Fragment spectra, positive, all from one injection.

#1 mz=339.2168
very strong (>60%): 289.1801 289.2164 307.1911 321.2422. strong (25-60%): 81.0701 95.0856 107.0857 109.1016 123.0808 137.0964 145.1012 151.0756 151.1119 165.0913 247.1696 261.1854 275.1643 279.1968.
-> Tentative composition C19H31O5+. Estimated probability 0.82. Retention 9.5 min.
Peaks:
  81.0701 = C6H9+
  95.0856 = C7H11+
  107.0857 = C8H11+
  109.1016 = C8H13+
  123.0808 = C8H11O+
  137.0964 = C9H13O+
  145.1012 = C11H13+ (loss of C8H18O5)
  151.0756 = C9H11O2+ (loss of C10H20O3)
  151.1119 = C10H15O+ (loss of C9H16O4)
  165.0913 = C10H13O2+ (loss of C9H18O3)
  247.1696 = C16H23O2+ (loss of C3H8O3)
  261.1854 = C17H25O2+ (loss of C2H6O3)
  275.1643 = C17H23O3+ (loss of C2H8O2)
  289.1801 = C18H25O3+ (loss of CH6O2)
  307.1911 = C18H27O4+ (loss of CH4O)

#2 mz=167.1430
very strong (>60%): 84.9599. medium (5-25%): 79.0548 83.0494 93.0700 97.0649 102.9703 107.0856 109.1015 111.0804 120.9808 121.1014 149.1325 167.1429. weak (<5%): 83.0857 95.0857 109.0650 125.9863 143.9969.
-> The ion is C11H19O+. Possibly formed in the source. Much of the strong signal is not assigned to this ion. Retention 9.1 min.

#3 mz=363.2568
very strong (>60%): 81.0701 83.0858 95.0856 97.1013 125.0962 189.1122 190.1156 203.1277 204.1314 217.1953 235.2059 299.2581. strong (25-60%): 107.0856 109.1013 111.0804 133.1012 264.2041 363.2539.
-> The ion is C18H36NO6+. What was isolated is the M+1 isotope of that ion. Estimated probability 0.92. Retention 9.9 min.

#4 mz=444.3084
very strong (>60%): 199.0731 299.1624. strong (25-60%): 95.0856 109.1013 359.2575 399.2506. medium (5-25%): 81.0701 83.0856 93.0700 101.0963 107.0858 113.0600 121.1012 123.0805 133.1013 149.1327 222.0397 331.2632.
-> C20H47NO7P+; most likely C20H43O7P as [M+NH4]+. No structure assigned. A better scan would help confirm this. Estimated probability 0.79. Retention 10.0 min.
Peaks:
  81.0701 = C6H9+
  83.0856 = C6H11+
  93.0700 = C7H9+
  95.0856 = C7H11+
  101.0963 = C6H13O+
  107.0858 = C8H11+
  109.1013 = C8H13+
  113.0600 = C6H9O2+
  121.1012 = C9H13+
  123.0805 = C8H11O+
  133.1013 = C10H13+
  149.1327 = C11H17+
  199.0731 = C6H16O5P+
  299.1624 = C12H28O6P+ (loss of C8H19NO)
  399.2506 = C18H40O7P+ (loss of C2H7N)

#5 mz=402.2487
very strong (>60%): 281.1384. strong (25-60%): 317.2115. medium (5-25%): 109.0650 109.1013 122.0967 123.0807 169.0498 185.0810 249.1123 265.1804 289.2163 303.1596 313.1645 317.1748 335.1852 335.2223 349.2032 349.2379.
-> C20H36NO7+; most likely C20H32O7 as [M+NH4]+. No structure assigned. Retention 9.2 min.

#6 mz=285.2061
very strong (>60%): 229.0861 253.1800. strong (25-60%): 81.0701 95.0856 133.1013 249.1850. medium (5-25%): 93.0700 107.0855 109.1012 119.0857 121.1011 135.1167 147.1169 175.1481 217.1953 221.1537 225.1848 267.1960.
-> C16H29O4+; most likely C16H28O4 as [M+H]+. No structure assigned. A better scan would help confirm this. Estimated probability 0.77. Retention 9.0 min.
Peaks:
  81.0701 = C6H9+
  93.0700 = C7H9+ (loss of C9H20O4)
  95.0856 = C7H11+ (loss of C9H18O4)
  107.0855 = C8H11+ (loss of C8H18O4)
  109.1012 = C8H13+ (loss of C8H16O4)
  119.0857 = C9H11+ (loss of C7H18O4)
  121.1011 = C9H13+ (loss of C7H16O4)
  133.1013 = C10H13+ (loss of C6H16O4)
  135.1167 = C10H15+ (loss of C6H14O4)
  147.1169 = C11H15+ (loss of C5H14O4)
  175.1481 = C13H19+ (loss of C3H10O4)
  221.1537 = C14H21O2+ (loss of C2H8O2)
  225.1848 = C14H25O2+ (loss of C2H4O2)
  249.1850 = C16H25O2+ (loss of 2 H2O)
  253.1800 = C15H25O3+ (loss of CH4O)
  267.1960 = C16H27O3+ (loss of H2O)
Structure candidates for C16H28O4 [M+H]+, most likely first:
  dimethyl tetradec-2-enedioate, COC(=O)C=CCCCCCCCCCCC(=O)OC (0.07)
  not listed (0.93)

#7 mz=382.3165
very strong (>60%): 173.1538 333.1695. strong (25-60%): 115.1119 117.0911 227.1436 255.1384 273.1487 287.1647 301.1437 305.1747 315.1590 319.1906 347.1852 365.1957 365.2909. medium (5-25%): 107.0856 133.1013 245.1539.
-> The ion is C19H44NO6+. A better scan would help confirm this. Much of the strong signal is not assigned to this ion. Retention 9.1 min.

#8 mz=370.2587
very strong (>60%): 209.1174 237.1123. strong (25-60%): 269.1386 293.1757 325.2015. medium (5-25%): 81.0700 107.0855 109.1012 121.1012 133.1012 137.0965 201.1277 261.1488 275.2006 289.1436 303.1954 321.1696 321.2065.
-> Tentative composition C20H36NO5+. Estimated probability 0.58. Retention 9.6 min.
Peaks:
  81.0700 = C6H9+
  107.0855 = C8H11+
  109.1012 = C8H13+
  121.1012 = C9H13+
  133.1012 = C10H13+
  137.0965 = C9H13O+
  201.1277 = C14H17O+ (loss of C6H19NO4)
  209.1174 = C12H17O3+ (loss of C8H19NO2)
  269.1386 = C14H21O5+ (loss of C6H15N)
  275.2006 = C18H27O2+ (loss of C2H9NO3)
  293.1757 = C17H25O4+ (loss of C3H11NO)
  303.1954 = C19H27O3+ (loss of CH9NO2)
  321.2065 = C19H29O4+ (loss of CH7NO)
  325.2015 = C18H29O5+ (loss of C2H7N)

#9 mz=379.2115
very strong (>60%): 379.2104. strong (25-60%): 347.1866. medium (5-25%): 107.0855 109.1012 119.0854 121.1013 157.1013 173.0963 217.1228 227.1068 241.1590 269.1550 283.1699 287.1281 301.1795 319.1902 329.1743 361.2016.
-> C21H31O6+; most likely C21H30O6 as [M+H]+. No structure assigned. Estimated probability 0.83. Retention 8.9 min.
Peaks:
  107.0855 = C8H11+
  109.1012 = C8H13+
  119.0854 = C9H11+
  121.1013 = C9H13+
  157.1013 = C12H13+
  173.0963 = C12H13O+
  217.1228 = C14H17O2+ (loss of C7H14O4)
  241.1590 = C17H21O+ (loss of C4H10O5)
  283.1699 = C19H23O2+ (loss of C2H8O4)
  301.1795 = C19H25O3+ (loss of C2H6O3)
  319.1902 = C19H27O4+ (loss of C2H4O2)
  329.1743 = C20H25O4+ (loss of CH6O2)
  347.1866 = C20H27O5+ (loss of CH4O)
  361.2016 = C21H29O5+ (loss of H2O)
  379.2104 = precursor

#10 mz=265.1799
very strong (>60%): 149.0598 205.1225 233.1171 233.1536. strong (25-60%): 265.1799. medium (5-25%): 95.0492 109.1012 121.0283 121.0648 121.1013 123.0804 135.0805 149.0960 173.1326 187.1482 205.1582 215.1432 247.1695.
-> C16H25O3+; most likely C16H24O3 as [M+H]+. No structure assigned. Estimated probability 0.85. Retention 9.1 min.
Peaks:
  95.0492 = C6H7O+ (loss of C10H18O2)
  109.1012 = C8H13+ (loss of C8H12O3)
  121.0283 = C7H5O2+ (loss of C9H20O)
  121.0648 = C8H9O+ (loss of C8H16O2)
  121.1013 = C9H13+ (loss of C7H12O3)
  123.0804 = C8H11O+ (loss of C8H14O2)
  135.0805 = C9H11O+ (loss of C7H14O2)
  149.0598 = C9H9O2+ (loss of C7H16O)
  149.0960 = C10H13O+ (loss of C6H12O2)
  173.1326 = C13H17+ (loss of C3H8O3)
  187.1482 = C14H19+ (loss of C2H6O3)
  205.1225 = C13H17O2+ (loss of C3H8O)
  205.1582 = C14H21O+ (loss of C2H4O2)
  215.1432 = C15H19O+ (loss of CH6O2)
  233.1536 = C15H21O2+ (loss of CH4O)
  247.1695 = C16H23O2+ (loss of H2O)
  265.1799 = precursor

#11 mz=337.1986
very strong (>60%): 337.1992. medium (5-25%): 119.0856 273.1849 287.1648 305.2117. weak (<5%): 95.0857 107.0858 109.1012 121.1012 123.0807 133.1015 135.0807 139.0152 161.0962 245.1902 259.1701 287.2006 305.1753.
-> C17H30NaO5+; most likely C17H30O5 as [M+Na]+. No structure assigned. Another ion of the same compound would help confirm this. Estimated probability 0.81. Retention 9.9 min.
Peaks:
  95.0857 = C7H11+
  107.0858 = C8H11+
  109.1012 = C8H13+
  119.0856 = C9H11+
  121.1012 = C9H13+
  123.0807 = C8H11O+
  133.1015 = C10H13+
  135.0807 = C9H11O+
  161.0962 = C11H13O+ (loss of C6H17NaO4)
  245.1902 = C17H25O+ (loss of H5NaO4)
  259.1701 = C17H23O2+ (loss of H7NaO3)
  337.1992 = precursor

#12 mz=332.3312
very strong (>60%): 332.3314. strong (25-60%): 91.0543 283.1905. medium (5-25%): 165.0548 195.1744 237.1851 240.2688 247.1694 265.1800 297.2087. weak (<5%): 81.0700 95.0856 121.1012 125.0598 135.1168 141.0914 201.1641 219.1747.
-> The ion is C23H42N+. Retention 9.2 min.

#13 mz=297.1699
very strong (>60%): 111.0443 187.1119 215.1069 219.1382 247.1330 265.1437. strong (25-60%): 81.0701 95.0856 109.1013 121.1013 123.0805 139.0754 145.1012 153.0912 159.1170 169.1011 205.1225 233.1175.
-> C16H25O5+; most likely C16H24O5 as [M+H]+. No structure assigned. Estimated probability 0.82. Retention 8.9 min.
Peaks:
  81.0701 = C6H9+
  95.0856 = C7H11+
  109.1013 = C8H13+ (loss of C8H12O5)
  111.0443 = C6H7O2+ (loss of C10H18O3)
  121.1013 = C9H13+ (loss of C7H12O5)
  123.0805 = C8H11O+ (loss of C8H14O4)
  139.0754 = C8H11O2+ (loss of C8H14O3)
  145.1012 = C11H13+ (loss of C5H12O5)
  153.0912 = C9H13O2+ (loss of C7H12O3)
  159.1170 = C12H15+ (loss of C4H10O5)
  169.1011 = C13H13+ (loss of C3H12O5)
  187.1119 = C13H15O+ (loss of C3H10O4)
  205.1225 = C13H17O2+ (loss of C3H8O3)
  215.1069 = C14H15O2+ (loss of C2H10O3)
  219.1382 = C14H19O2+ (loss of C2H6O3)
  233.1175 = C14H17O3+ (loss of C2H8O2)
  247.1330 = C15H19O3+ (loss of CH6O2)
  265.1437 = C15H21O4+ (loss of CH4O)

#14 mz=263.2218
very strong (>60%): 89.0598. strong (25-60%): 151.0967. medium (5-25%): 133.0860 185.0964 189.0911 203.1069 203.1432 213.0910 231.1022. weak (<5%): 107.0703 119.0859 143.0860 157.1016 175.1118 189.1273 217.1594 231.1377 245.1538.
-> Tentatively 2-[2-(2-octoxyethoxy)ethoxy]ethanol, CCCCCCCCOCCOCCOCCO or a related isomer (C14H30O4, [M+H]+). Likely class: Organooxygen compounds. Estimated probability 0.51. Retention 8.8 min.
Peaks:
  107.0703 = C4H11O3+ (loss of C10H20O)
  151.0967 = C6H15O4+ (loss of C8H16)
Structure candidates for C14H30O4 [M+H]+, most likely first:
  2-[2-(2-octoxyethoxy)ethoxy]ethanol, CCCCCCCCOCCOCCOCCO (0.20)
  not listed (0.80)

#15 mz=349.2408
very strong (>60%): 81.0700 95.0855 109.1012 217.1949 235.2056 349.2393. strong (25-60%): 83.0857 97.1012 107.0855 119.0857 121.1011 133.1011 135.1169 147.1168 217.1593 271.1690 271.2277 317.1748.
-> Ranked ion formulas (unconfirmed): C18H37O4S+ 0.77. If right, neutral C18H36O4S, [M+H]+. Under C18H37O4S+: peaks explained: 271.2277 C16H31O3+, 235.2056 C16H27O+, 217.1949 C16H25+, 217.1593 C15H21O+, 147.1168 C11H15+, 135.1169 C10H15+, 133.1011 C10H13+, 121.1011 C9H13+, 119.0857 C9H11+, 109.1012 C8H13+, 107.0855 C8H11+, 97.1012 C7H13+, 95.0855 C7H11+, 83.0857 C6H11+, 81.0700 C6H9+. Retention 9.2 min.

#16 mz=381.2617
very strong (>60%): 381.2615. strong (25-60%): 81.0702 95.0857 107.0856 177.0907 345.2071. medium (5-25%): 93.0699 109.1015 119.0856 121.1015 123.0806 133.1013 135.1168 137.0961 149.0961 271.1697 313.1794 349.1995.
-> Fragments with one fitting formula: 149.0961 C10H13O+, 137.0961 C9H13O+, 135.1168 C10H15+, 133.1013 C10H13+, 123.0806 C8H11O+, 121.1015 C9H13+, 119.0856 C9H11+, 109.1015 C8H13+, 107.0856 C8H11+, 95.0857 C7H11+, 93.0699 C7H9+, 81.0702 C6H9+. Retention 9.8 min.

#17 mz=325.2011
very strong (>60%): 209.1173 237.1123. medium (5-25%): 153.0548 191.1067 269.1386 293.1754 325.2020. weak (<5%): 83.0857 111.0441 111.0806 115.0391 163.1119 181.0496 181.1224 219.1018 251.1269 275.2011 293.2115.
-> Tentative composition C18H29O5+. Estimated probability 0.84. Retention 9.6 min.
Peaks:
  111.0441 = C6H7O2+
  153.0548 = C8H9O3+ (loss of C10H20O2)
  181.0496 = C9H9O4+ (loss of C9H20O)
  191.1067 = C12H15O2+ (loss of C6H14O3)
  209.1173 = C12H17O3+ (loss of C6H12O2)
  237.1123 = C13H17O4+ (loss of C5H12O)
  269.1386 = C14H21O5+ (loss of C4H8)
  293.1754 = C17H25O4+ (loss of CH4O)
  325.2020 = precursor

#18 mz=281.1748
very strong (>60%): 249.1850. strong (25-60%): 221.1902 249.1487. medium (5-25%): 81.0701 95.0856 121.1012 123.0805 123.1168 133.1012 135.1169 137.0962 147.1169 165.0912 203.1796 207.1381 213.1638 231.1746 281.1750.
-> The ion is C16H25O4+. Estimated probability 1.00. Retention 10.0 min.
Peaks:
  81.0701 = C6H9+
  95.0856 = C7H11+ (loss of C9H14O4)
  121.1012 = C9H13+ (loss of C7H12O4)
  123.0805 = C8H11O+ (loss of C8H14O3)
  123.1168 = C9H15+ (loss of C7H10O4)
  133.1012 = C10H13+ (loss of C6H12O4)
  135.1169 = C10H15+ (loss of C6H10O4)
  137.0962 = C9H13O+ (loss of C7H12O3)
  147.1169 = C11H15+ (loss of C5H10O4)
  165.0912 = C10H13O2+ (loss of C6H12O2)
  203.1796 = C15H23+ (loss of CH2O4)
  207.1381 = C13H19O2+ (loss of C3H6O2)
  249.1487 = C15H21O3+ (loss of CH4O)
  281.1750 = precursor

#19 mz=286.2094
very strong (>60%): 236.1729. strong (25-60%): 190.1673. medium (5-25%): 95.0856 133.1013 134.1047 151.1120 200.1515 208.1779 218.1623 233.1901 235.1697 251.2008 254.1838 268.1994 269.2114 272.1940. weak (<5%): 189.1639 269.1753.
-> Losses from the precursor: CH4O to 254.1838. Retention 9.6 min.

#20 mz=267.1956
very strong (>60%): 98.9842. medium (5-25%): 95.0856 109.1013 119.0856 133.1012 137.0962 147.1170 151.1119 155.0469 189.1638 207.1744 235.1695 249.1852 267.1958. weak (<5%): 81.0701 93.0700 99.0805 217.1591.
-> The ion is C16H27O3+. Possibly formed in the source. Much of the strong signal is not assigned to this ion. Retention 9.8 min.

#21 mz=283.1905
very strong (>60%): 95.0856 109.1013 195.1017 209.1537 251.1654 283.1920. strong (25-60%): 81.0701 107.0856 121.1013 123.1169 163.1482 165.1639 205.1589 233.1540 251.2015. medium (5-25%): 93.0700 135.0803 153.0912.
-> C16H27O4+; most likely C16H26O4 as [M+H]+. No structure assigned. Estimated probability 0.81. Retention 9.8 min.
Peaks:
  81.0701 = C6H9+
  93.0700 = C7H9+ (loss of C9H18O4)
  95.0856 = C7H11+ (loss of C9H16O4)
  107.0856 = C8H11+ (loss of C8H16O4)
  109.1013 = C8H13+ (loss of C8H14O4)
  121.1013 = C9H13+ (loss of C7H14O4)
  123.1169 = C9H15+ (loss of C7H12O4)
  135.0803 = C9H11O+ (loss of C7H16O3)
  153.0912 = C9H13O2+ (loss of C7H14O2)
  163.1482 = C12H19+ (loss of C4H8O4)
  165.1639 = C12H21+ (loss of C4H6O4)
  195.1017 = C11H15O3+ (loss of C5H12O)
  205.1589 = C14H21O+ (loss of C2H6O3)
  209.1537 = C13H21O2+ (loss of C3H6O2)
  233.1540 = C15H21O2+ (loss of CH6O2)
  251.1654 = C15H23O3+ (loss of CH4O)
  283.1920 = precursor

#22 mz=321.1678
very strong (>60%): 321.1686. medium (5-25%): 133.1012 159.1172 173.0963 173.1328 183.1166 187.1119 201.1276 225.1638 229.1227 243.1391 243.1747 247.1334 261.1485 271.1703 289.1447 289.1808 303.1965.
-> Tentative composition C16H26NaO5+. Another ion of the same compound would help confirm this. Estimated probability 0.80. Retention 9.0 min.
Peaks:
  133.1012 = C10H13+ (loss of C6H13NaO5)
  159.1172 = C12H15+ (loss of C4H11NaO5)
  173.0963 = C12H13O+ (loss of C4H13NaO4)
  173.1328 = C13H17+ (loss of C3H9NaO5)
  183.1166 = C14H15+ (loss of C2H11NaO5)
  187.1119 = C13H15O+ (loss of C3H11NaO4)
  201.1276 = C14H17O+ (loss of C2H9NaO4)
  229.1227 = C15H17O2+ (loss of CH9NaO3)
  243.1391 = C16H19O2+ (loss of H7NaO3)
  247.1334 = C15H19O3+ (loss of CH7NaO2)
  261.1485 = C16H21O3+ (loss of H5NaO2)
  321.1686 = precursor

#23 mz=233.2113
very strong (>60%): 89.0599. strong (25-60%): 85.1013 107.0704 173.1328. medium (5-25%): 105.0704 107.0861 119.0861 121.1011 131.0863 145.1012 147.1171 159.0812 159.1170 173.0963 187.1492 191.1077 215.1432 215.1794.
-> C13H29O3+; most likely C13H28O3 as [M+H]+. No structure assigned. Retention 9.4 min.

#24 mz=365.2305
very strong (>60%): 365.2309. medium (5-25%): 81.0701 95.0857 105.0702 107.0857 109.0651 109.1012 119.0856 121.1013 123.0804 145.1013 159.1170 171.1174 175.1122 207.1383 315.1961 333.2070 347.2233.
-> Tentative composition C19H34NaO5+. Another ion of the same compound would help confirm this. Estimated probability 0.66. Retention 9.7 min.
Peaks:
  81.0701 = C6H9+
  95.0857 = C7H11+
  105.0702 = C8H9+
  107.0857 = C8H11+
  109.0651 = C7H9O+
  109.1012 = C8H13+
  119.0856 = C9H11+
  121.1013 = C9H13+
  123.0804 = C8H11O+
  145.1013 = C11H13+
  159.1170 = C12H15+
  171.1174 = C13H15+ (loss of C6H19NaO5)
  175.1122 = C12H15O+ (loss of C7H19NaO4)
  207.1383 = C13H19O2+ (loss of C6H15NaO3)
  365.2309 = precursor

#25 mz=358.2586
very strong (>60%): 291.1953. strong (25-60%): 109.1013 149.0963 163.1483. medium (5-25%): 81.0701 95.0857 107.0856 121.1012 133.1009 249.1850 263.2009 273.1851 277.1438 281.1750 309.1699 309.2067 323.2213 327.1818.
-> Tentative composition C19H36NO5+. Estimated probability 0.81. Retention 9.2 min.
Peaks:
  81.0701 = C6H9+
  95.0857 = C7H11+
  107.0856 = C8H11+
  109.1013 = C8H13+
  121.1012 = C9H13+
  133.1009 = C10H13+
  149.0963 = C10H13O+
  163.1483 = C12H19+ (loss of C7H17NO5)
  249.1850 = C16H25O2+ (loss of C3H11NO3)
  263.2009 = C17H27O2+ (loss of C2H9NO3)
  273.1851 = C18H25O2+ (loss of CH11NO3)
  281.1750 = C16H25O4+ (loss of C3H11NO)
  291.1953 = C18H27O3+ (loss of CH9NO2)
  309.2067 = C18H29O4+ (loss of CH7NO)
  323.2213 = C19H31O4+ (loss of H2O + NH3)
Structure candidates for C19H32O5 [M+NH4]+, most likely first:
  manadoperoxide B, CCC=C(C)C=CCCCC1(OC)CC(C)C(CC(=O)OC)OO1 (0.13)
  not listed (0.87)

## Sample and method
Source given for the study: environmental samples
Study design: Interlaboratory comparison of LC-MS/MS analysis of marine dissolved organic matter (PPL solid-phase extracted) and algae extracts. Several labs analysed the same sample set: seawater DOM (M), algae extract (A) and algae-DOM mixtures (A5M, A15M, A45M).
Extract: PPL solid-phase extraction
Method: laboratory 1
Material: algae extract 15% in marine DOM
Project: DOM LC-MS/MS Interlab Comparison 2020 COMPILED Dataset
